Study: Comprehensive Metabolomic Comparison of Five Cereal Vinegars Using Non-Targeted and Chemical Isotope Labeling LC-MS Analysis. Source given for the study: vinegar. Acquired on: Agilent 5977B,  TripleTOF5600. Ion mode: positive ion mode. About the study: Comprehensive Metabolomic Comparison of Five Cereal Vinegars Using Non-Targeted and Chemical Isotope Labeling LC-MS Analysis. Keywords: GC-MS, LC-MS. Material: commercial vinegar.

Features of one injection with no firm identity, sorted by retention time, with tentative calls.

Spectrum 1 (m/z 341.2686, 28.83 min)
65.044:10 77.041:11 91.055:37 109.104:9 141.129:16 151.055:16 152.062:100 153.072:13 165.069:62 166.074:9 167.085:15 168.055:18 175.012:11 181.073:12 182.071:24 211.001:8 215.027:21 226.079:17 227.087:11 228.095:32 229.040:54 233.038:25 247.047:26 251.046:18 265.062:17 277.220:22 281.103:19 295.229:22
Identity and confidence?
Ion formula probably C20H37O4+. Another ion of the same compound would help confirm this.

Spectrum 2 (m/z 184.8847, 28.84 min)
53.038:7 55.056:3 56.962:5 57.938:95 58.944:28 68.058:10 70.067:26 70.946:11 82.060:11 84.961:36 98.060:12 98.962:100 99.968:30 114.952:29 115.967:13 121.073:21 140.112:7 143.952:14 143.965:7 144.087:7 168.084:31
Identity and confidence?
Reads as inorganic or metal-containing ion. Confidence 0.80.

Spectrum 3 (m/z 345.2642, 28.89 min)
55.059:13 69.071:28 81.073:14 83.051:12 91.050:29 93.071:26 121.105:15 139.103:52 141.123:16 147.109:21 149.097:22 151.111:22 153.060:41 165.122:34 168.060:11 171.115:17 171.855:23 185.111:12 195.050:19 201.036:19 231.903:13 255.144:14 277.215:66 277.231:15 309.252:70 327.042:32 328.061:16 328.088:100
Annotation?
Ion formula probably C19H37O5+. This scan alone may not settle the call. Some main peaks are unassigned, so the spectrum may be mixed.

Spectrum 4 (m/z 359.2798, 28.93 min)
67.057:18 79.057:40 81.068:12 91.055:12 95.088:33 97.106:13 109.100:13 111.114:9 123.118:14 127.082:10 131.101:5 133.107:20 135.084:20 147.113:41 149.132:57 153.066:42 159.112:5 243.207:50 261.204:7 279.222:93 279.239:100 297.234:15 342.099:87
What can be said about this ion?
Ion formula probably C20H39O5+. This scan alone may not settle the call. Some main peaks are unassigned, so the spectrum may be mixed.

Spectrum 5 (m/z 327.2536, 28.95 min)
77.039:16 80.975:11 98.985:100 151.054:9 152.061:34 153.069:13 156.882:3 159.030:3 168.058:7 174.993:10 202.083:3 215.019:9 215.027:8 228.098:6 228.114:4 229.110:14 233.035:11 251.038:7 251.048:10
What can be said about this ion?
Ion formula probably C19H35O4+. This spectrum alone may not be enough to confirm it.

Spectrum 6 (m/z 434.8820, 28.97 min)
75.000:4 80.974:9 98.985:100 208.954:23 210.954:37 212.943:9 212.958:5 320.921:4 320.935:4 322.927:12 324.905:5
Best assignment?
Reads as inorganic or metal-containing ion. Confidence 0.80.

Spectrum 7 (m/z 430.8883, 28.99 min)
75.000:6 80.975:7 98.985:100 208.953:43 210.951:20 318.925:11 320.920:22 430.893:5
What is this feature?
Reads as inorganic or metal-containing ion. Confidence 0.80.

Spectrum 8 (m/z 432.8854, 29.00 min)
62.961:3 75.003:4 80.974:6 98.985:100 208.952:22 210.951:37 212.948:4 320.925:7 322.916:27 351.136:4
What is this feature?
Reads as inorganic or metal-containing ion. Confidence 0.80.

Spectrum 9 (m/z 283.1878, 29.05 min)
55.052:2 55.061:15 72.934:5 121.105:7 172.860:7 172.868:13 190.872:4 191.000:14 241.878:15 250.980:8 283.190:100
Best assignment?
Ion formula probably C14H28NaO4+. Another ion of the same compound would help confirm this.

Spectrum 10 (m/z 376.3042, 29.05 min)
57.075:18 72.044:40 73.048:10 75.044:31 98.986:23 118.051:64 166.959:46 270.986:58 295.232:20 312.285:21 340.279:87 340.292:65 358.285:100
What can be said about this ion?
By mass alone: 75.044 C3H7O2+, 72.044 C3H6NO+. Formula: undetermined. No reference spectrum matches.

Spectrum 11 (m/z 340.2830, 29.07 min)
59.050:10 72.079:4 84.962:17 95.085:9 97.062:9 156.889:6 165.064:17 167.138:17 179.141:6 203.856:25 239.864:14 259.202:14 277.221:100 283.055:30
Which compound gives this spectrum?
Ion formula probably C20H38NO3+. Some main peaks are unassigned, so the spectrum may be mixed.

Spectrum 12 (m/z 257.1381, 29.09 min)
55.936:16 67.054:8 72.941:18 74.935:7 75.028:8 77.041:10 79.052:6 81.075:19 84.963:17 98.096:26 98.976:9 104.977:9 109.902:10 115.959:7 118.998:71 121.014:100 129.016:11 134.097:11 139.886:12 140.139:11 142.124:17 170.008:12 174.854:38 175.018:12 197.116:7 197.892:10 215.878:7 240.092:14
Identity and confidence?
By mass alone: 134.097 C9H12N+, 98.096 C6H12N+, 67.054 C5H7+. Formula: undetermined. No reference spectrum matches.

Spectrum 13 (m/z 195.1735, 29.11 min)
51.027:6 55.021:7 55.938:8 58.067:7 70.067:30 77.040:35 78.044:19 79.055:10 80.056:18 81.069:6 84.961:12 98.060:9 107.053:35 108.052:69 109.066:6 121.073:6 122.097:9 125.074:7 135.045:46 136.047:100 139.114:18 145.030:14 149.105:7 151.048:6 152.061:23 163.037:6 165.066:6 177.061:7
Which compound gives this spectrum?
By mass alone: 122.097 C8H12N+, 79.055 C6H7+. Formula: undetermined. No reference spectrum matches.

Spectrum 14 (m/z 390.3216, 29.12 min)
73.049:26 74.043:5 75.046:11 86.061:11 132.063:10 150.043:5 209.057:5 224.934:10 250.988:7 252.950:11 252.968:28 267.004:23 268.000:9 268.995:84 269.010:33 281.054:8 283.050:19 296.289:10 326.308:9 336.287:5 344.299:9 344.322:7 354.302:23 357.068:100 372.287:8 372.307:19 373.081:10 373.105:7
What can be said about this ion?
Losses from the precursor: 2 H2O to 354.302. By mass alone: 86.061 C4H8NO+. Formula: undetermined. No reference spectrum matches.

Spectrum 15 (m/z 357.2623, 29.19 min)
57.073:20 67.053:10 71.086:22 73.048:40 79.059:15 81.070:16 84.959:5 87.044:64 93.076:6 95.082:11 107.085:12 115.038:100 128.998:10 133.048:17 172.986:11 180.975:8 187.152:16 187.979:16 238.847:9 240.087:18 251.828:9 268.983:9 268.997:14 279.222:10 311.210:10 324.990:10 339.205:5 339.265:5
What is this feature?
Ion formula probably C20H37O5+. Confidence 0.62.
Annotated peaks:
  71.086 C5H11+
  81.070 C6H9+
  87.044 C4H7O2+
  107.085 C8H11+
  115.038 C5H7O3+

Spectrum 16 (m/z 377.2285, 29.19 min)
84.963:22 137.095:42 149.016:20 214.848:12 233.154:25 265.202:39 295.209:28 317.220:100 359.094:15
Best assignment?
Formula candidates: C17H33N2O7+ (56% of fragment height). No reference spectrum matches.

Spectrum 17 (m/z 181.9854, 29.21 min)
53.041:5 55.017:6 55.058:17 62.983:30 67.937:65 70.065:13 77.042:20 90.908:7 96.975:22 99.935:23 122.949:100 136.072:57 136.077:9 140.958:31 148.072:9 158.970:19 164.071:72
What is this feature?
Formula: undetermined. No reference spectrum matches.

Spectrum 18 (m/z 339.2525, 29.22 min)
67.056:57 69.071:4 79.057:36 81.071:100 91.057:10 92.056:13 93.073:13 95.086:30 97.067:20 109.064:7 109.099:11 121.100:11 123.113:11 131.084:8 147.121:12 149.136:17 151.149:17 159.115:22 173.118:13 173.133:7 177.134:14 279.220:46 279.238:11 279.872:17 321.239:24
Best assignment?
Ion formula probably C20H35O4+. Another ion of the same compound would help confirm this. Some main peaks are unassigned, so the spectrum may be mixed.

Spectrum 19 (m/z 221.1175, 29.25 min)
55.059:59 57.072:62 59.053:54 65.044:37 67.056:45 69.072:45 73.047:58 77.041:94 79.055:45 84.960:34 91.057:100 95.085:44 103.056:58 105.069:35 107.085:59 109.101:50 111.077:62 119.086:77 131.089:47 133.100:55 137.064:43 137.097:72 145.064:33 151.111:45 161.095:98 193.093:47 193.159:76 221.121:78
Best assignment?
By mass alone: 119.086 C9H11+, 95.085 C7H11+, 79.055 C6H7+. Formula: undetermined. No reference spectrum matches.
